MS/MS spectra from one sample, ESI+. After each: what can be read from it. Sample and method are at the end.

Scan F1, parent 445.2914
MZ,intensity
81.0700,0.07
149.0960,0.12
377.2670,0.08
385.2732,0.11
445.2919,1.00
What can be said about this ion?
Tentative composition C25H42NaO5+. (p = 0.59). Retention time: 397 s.
Fragment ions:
m/z 445.2919 precursor
m/z 385.2732 C25H37O3+
m/z 377.2670 C21H38NaO4+
m/z 149.0960 C10H13O+
m/z 81.0700 C6H9+

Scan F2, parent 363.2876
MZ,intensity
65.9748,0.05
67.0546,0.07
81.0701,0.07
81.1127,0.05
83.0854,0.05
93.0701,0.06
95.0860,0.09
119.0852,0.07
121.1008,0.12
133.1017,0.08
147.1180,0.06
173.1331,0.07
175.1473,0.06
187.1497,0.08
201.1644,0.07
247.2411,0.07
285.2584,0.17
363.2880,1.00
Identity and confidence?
Tentative composition C21H40NaO3+. This ion alone may not settle the call. (p = 0.75). Retention time: 399 s.
Fragment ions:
m/z 363.2880 precursor
m/z 285.2584 C21H33+
m/z 175.1473 C13H19+
m/z 173.1331 C13H17+
m/z 133.1017 C10H13+
m/z 121.1008 C9H13+
m/z 119.0852 C9H11+
m/z 95.0860 C7H11+
m/z 93.0701 C7H9+
m/z 83.0854 C6H11+
m/z 81.0701 C6H9+
m/z 67.0546 C5H7+

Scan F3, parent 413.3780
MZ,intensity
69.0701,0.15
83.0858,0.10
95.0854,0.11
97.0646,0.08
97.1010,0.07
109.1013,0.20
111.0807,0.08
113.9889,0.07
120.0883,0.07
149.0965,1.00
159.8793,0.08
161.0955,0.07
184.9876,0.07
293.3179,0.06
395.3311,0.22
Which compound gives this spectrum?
Tentative composition C29H49O+. (p = 0.56). Retention time: 410 s.
Fragment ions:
m/z 161.0955 C11H13O+
m/z 149.0965 C10H13O+
m/z 111.0807 C7H11O+
m/z 109.1013 C8H13+
m/z 97.1010 C7H13+
m/z 97.0646 C6H9O+
m/z 95.0854 C7H11+
m/z 83.0858 C6H11+
m/z 69.0701 C5H9+
Structure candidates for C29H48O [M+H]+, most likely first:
2,5,7,8-tetramethyl-2-(4,8,12-trimethyltridecyl)chromene, Cc1cc(C)c2c(c1C)OC(C)(CCCC(C)CCCC(C)CCCC(C)C)C=C2 (in silico): 10%
C=Cc1cc(C)c2c(c1)CCC(C)(CCCC(C)CCCC(C)CCCC(C)C)O2: 3%
Cc1c(C)c(C)c2c(c1C)CC=C(CCCC(C)CCCC(C)CCCC(C)C)O2: 3%
other: 84%

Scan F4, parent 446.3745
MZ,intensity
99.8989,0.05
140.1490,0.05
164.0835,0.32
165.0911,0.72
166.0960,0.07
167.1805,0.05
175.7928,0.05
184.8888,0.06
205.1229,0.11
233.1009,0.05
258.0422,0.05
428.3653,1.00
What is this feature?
Neutral losses: H2O to 428.3653. Ranked ion formulas (unconfirmed): C27H48N3O2+ (score 0.89, explains 60%). Top candidate: [M+H]+ of C27H47N3O2. If C27H48N3O2+: fragment formulas: 428.3653 C27H46N3O+, 205.1229 C13H17O2+, 167.1805 C12H23+, 165.0911 C10H13O2+. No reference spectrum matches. Retention time: 428 s.

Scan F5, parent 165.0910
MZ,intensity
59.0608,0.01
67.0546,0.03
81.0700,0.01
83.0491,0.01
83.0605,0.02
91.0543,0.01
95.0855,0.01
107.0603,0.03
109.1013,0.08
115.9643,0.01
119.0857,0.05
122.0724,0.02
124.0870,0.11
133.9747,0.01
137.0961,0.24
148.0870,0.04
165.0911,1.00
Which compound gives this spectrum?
[M+H]+ of C10H12O2; best candidate, uncertain: Duroquinone, CC1=C(C)C(=O)C(C)=C(C)C1=O. A better scan would help confirm this. (p = 0.58). Retention time: 429 s.
Fragment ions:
m/z 165.0911 precursor
m/z 137.0961 C9H13O+
m/z 119.0857 C9H11+
m/z 109.1013 C8H13+
m/z 81.0700 C6H9+
m/z 67.0546 C5H7+
Structure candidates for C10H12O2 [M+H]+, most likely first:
Duroquinone, CC1=C(C)C(=O)C(C)=C(C)C1=O: 58%
CC1=C2CCC(C)C=C2OC1=O: 3%
other: 39%

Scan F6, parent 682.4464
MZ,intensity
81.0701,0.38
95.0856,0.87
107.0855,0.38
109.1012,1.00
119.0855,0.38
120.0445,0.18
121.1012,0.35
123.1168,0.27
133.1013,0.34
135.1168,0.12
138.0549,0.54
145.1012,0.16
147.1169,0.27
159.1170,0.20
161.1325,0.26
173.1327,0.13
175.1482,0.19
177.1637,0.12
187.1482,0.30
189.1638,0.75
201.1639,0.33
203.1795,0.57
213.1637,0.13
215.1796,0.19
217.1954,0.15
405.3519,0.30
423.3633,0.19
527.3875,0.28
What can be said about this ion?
Tentatively 7-Epizucchini factor A, CC1(COC(=O)c2ccccc2)CCC2(C)CCC3(C)C4=C(CCC3(C)C2C1)C1(C)CCC(OC(=O)c2ccc(N)cc2)C(C)(C)C1CC4O or a related isomer (C44H59NO5, [M+H]+). (p = 0.50). Retention time: 434 s.
Fragment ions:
m/z 527.3875 C37H51O2+
m/z 423.3633 C30H47O+
m/z 405.3519 C30H45+
m/z 217.1954 C16H25+
m/z 215.1796 C16H23+
m/z 213.1637 C16H21+
m/z 203.1795 C15H23+
m/z 201.1639 C15H21+
m/z 189.1638 C14H21+
m/z 187.1482 C14H19+
m/z 177.1637 C13H21+
m/z 175.1482 C13H19+
m/z 173.1327 C13H17+
m/z 161.1325 C12H17+
m/z 159.1170 C12H15+
m/z 147.1169 C11H15+
m/z 145.1012 C11H13+
m/z 138.0549 C7H8NO2+
m/z 135.1168 C10H15+
m/z 133.1013 C10H13+
m/z 123.1168 C9H15+
m/z 121.1012 C9H13+
m/z 120.0445 C7H6NO+
m/z 119.0855 C9H11+
m/z 109.1012 C8H13+
m/z 107.0855 C8H11+
m/z 95.0856 C7H11+
m/z 81.0701 C6H9+
Structure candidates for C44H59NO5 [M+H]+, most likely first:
7-Epizucchini factor A, CC1(COC(=O)c2ccccc2)CCC2(C)CCC3(C)C4=C(CCC3(C)C2C1)C1(C)CCC(OC(=O)c2ccc(N)cc2)C(C)(C)C1CC4O: 40%
other: 60%

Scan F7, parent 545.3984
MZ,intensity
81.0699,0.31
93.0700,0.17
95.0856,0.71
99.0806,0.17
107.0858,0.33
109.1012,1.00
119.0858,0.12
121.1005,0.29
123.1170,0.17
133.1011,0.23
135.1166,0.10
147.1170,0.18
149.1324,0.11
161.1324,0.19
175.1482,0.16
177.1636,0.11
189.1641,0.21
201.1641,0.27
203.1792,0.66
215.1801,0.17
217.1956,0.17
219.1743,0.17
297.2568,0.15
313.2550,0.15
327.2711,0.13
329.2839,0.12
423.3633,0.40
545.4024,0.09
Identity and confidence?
Ranked ion formulas (unconfirmed): C37H53O3+ (score 0.84, explains 95%). If C37H53O3+: peaks explained: 423.3633 C30H47O+, 329.2839 C23H37O+, 297.2568 C22H33+, 219.1743 C15H23O+, 217.1956 C16H25+, 215.1801 C16H23+, 203.1792 C15H23+, 201.1641 C15H21+, 189.1641 C14H21+, 177.1636 C13H21+, 175.1482 C13H19+, 161.1324 C12H17+, 149.1324 C11H17+, 147.1170 C11H15+, 135.1166 C10H15+, 133.1011 C10H13+, 123.1170 C9H15+, 121.1005 C9H13+, 119.0858 C9H11+, 109.1012 C8H13+, 107.0858 C8H11+, 99.0806 C6H11O+, 95.0856 C7H11+, 93.0700 C7H9+, 81.0699 C6H9+. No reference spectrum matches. Retention time: 435 s.

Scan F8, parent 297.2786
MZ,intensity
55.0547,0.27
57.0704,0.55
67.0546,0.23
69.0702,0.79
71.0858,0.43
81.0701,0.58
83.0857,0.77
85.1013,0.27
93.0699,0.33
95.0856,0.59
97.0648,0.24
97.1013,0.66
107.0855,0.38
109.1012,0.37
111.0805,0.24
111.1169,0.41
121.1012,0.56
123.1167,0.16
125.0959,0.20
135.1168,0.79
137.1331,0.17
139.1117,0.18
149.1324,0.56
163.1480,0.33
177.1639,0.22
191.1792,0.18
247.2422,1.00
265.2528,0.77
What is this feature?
Tentatively the lipid FA 18:1 methyl ester (C19H36O2, [M+H]+). (p = 0.65). Retention time: 449 s.
Fragment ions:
m/z 265.2528 C18H33O+
m/z 247.2422 C18H31+
m/z 163.1480 C12H19+
m/z 149.1324 C11H17+
m/z 139.1117 C9H15O+
m/z 137.1331 C10H17+
m/z 135.1168 C10H15+
m/z 125.0959 C8H13O+
m/z 123.1167 C9H15+
m/z 121.1012 C9H13+
m/z 111.1169 C8H15+
m/z 111.0805 C7H11O+
m/z 109.1012 C8H13+
m/z 107.0855 C8H11+
m/z 97.1013 C7H13+
m/z 97.0648 C6H9O+
m/z 95.0856 C7H11+
m/z 93.0699 C7H9+
m/z 85.1013 C6H13+
m/z 83.0857 C6H11+
m/z 81.0701 C6H9+
m/z 71.0858 C5H11+
m/z 69.0702 C5H9+
m/z 67.0546 C5H7+
m/z 57.0704 C4H9+
m/z 55.0547 C4H7+

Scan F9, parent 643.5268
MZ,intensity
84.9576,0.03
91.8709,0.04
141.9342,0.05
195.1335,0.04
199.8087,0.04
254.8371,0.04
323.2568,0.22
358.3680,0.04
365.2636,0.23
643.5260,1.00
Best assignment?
Tentative composition C39H72NaO5+. Retention time: 478 s.

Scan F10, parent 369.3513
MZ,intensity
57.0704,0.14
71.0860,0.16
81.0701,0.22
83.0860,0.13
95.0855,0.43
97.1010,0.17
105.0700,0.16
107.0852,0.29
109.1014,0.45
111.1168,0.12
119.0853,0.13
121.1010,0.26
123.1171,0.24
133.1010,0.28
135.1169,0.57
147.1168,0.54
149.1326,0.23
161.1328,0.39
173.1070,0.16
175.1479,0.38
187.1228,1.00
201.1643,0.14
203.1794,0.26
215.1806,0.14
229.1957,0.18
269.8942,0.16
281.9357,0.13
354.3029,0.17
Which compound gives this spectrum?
Composition C27H45+; not identified further. Class: Steroids and steroid derivatives. (p = 1.00). Retention time: 489 s.
Fragment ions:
m/z 229.1957 C17H25+
m/z 203.1794 C15H23+
m/z 201.1643 C15H21+
m/z 175.1479 C13H19+
m/z 161.1328 C12H17+
m/z 149.1326 C11H17+
m/z 147.1168 C11H15+
m/z 135.1169 C10H15+
m/z 133.1010 C10H13+
m/z 123.1171 C9H15+
m/z 121.1010 C9H13+
m/z 119.0853 C9H11+
m/z 111.1168 C8H15+
m/z 109.1014 C8H13+
m/z 107.0852 C8H11+
m/z 105.0700 C8H9+
m/z 97.1010 C7H13+
m/z 95.0855 C7H11+
m/z 83.0860 C6H11+
m/z 81.0701 C6H9+
m/z 71.0860 C5H11+
m/z 57.0704 C4H9+

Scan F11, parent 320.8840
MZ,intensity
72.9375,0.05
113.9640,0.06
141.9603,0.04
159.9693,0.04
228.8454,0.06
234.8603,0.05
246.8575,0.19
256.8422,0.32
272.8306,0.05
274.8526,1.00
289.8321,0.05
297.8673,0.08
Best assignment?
Reads as inorganic or metal-containing ion. (p = 0.80). Retention time: 621 s.

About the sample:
Sample origin: Homo sapiens
Mass spectrometer: Q Exactive
Study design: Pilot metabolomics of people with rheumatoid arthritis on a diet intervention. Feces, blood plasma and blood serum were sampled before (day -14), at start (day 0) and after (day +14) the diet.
Clinical group: rheumatoid arthritis
Time: day 0 of diet
Material: feces
Treatment: Rox diet
Title: Pilot Data - Human Rheumatoid arthritis
MassIVE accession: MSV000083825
